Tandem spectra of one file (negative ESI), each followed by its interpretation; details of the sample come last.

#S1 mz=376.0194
strong (>30%): 180.0660 [C9H10NO3-] 218.0235
medium (5-30%): 107.0480 116.0742 163.0418
weak (<5%): 72.0086 93.0347 106.0400
Result: Best ion formula, uncertain: C17H15BrNO4-. tR 4.9 min.
Structure candidates for C17H16BrNO4 [M-H]-, most likely first: O=C(Cc1ccc(Br)cc1)NC(Cc1ccc(O)cc1)C(=O)O: 0.09 | O=C(Cc1ccccc1Br)NC(Cc1ccc(O)cc1)C(=O)O (in silico): 0.09 | something else: 0.82

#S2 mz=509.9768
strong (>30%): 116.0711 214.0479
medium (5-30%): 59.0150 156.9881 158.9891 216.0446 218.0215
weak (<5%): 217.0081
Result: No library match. No formula scored well. Fragments with one fitting formula: 116.0711 C5H10NO2-, 59.0150 C2H3O2-. tR 4.8 min.

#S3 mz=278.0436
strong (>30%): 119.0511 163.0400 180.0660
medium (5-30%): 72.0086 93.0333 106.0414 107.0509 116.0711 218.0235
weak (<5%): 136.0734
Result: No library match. Formula candidates: C9H13NO7P- 0.82; C10H13ClNO6- 0.12. Top candidate: [M-H]- of C9H14NO7P. If C9H13NO7P-: main product ions: 218.0235 C7H9NO5P-, 180.0660 C9H10NO3-, 119.0511 C8H7O-, 116.0711 C5H10NO2-, 107.0509 C7H7O-, 93.0333 C6H5O-, 72.0086 C2H2NO2-. Losses from the precursor: C2H4O2 to 218.0235, H3PO4 to 180.0660. tR 4.8 min.

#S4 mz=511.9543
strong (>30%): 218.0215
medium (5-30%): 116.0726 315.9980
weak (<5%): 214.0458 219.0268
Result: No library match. Formula candidates: C15H11ClNO15S- 0.10. Fragments with one fitting formula: 116.0726 C5H10NO2-. tR 4.8 min.

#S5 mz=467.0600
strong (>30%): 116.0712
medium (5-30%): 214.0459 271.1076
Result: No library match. Formula candidates: C19H19N2O8S2- 0.09. Fragments with one fitting formula: 116.0712 C5H10NO2-. tR 4.9 min.

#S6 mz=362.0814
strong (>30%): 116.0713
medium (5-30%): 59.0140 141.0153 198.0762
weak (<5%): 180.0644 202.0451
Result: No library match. Formula candidates: C12H16N3O10- 0.20. Fragments with one fitting formula: 116.0713 C5H10NO2-, 59.0140 C2H3O2-. tR 5.0 min.

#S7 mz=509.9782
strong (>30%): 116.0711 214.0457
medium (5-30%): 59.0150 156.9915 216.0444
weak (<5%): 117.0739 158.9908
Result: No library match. No formula scored well. Fragments with one fitting formula: 116.0711 C5H10NO2-, 59.0150 C2H3O2-. tR 4.9 min.

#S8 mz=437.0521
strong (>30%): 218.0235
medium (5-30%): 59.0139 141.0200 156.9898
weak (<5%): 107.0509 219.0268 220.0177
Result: The ion at 218.0235 would be the monomer if this is a proton-bound dimer. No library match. No formula scored well. Fragments with one fitting formula: 141.0200 C6H5O4-, 59.0139 C2H3O2-. tR 4.9 min.

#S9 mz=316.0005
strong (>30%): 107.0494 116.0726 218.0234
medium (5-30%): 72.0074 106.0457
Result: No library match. No formula scored well. Losses from the precursor: H3PO4 to 218.0234. tR 4.8 min.

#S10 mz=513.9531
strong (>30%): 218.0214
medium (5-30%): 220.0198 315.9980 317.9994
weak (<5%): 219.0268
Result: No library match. Formula candidates: C12H10N3O16P2- 0.32. tR 4.9 min.

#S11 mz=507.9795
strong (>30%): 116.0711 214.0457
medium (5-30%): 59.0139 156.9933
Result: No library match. No formula scored well. Fragments with one fitting formula: 116.0711 C5H10NO2-, 59.0139 C2H3O2-. tR 4.8 min.

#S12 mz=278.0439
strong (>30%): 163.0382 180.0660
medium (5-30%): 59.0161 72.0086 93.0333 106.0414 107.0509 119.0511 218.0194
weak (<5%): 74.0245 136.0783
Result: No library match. No formula scored well. Losses from the precursor: H3PO4 to 180.0660. Fragments with one fitting formula: 107.0509 C7H7O-, 72.0086 C2H2NO2-. tR 4.9 min.

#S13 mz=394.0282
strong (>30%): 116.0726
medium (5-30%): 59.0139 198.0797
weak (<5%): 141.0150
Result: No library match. Formula candidates: C11H13N3O11P- 0.11. Fragments with one fitting formula: 116.0726 C5H10NO2-, 59.0139 C2H3O2-. tR 4.9 min.

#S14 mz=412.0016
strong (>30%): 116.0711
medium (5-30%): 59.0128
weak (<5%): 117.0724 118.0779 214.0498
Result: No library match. No formula scored well. Fragments with one fitting formula: 116.0711 C5H10NO2-, 59.0128 C2H3O2-. tR 4.9 min.

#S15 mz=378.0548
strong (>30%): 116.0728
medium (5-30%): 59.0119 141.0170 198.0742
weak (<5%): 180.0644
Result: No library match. Formula candidates: C13H11F3N3O7- 0.39. Fragments with one fitting formula: 116.0728 C5H10NO2-. tR 5.0 min.

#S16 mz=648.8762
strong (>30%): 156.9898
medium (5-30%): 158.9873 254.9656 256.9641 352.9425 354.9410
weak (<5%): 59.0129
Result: Likely salt cluster ion: C11H13O18Na6K2-. tR 4.9 min.

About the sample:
Species: Homo sapiens
Acquired on: ABI Sciex 6600 TripleTOF
This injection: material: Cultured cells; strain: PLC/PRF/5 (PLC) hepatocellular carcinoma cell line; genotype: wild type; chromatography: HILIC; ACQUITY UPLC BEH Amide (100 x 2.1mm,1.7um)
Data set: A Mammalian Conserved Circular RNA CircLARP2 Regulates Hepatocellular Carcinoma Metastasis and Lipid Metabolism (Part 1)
